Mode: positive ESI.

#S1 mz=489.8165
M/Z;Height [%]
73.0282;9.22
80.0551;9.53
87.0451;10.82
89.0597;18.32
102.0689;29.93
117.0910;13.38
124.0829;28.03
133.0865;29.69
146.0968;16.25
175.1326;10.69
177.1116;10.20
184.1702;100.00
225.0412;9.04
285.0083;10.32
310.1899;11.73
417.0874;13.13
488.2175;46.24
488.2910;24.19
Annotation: By mass alone: 146.0968 C10H12N+, 89.0597 C4H9O2+, 87.0451 C4H7O2+, 73.0282 C3H5O2+. Commonly read as 89.0597 (polyethylene glycol unit), though other structures fit. No formula scored well. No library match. Observed at 352 s.

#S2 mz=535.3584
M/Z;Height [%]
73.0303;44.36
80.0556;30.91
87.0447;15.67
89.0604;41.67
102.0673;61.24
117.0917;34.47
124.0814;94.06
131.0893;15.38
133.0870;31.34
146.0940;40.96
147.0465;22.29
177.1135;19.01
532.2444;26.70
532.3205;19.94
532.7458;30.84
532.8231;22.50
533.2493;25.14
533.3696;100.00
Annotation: By mass alone: 117.0917 C6H13O2+, 89.0604 C4H9O2+, 87.0447 C4H7O2+. Commonly read as 89.0604 (polyethylene glycol unit), though other structures fit. No formula scored well. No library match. Observed at 355 s.

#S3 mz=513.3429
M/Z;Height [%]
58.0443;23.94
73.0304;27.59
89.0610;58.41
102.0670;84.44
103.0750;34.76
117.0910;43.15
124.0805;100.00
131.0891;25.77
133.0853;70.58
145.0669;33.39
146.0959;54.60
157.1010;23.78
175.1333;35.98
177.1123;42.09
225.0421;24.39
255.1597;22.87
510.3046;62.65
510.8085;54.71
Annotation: By mass alone: 157.1010 C12H13+, 146.0959 C10H12N+. No formula scored well. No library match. Observed at 354 s.

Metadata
Source given for the study: food metagenome
Instrument: maXis
Extract: ethanol
Method: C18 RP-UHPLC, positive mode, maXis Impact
Study: GFOP - Food - Plate8 normalLQ
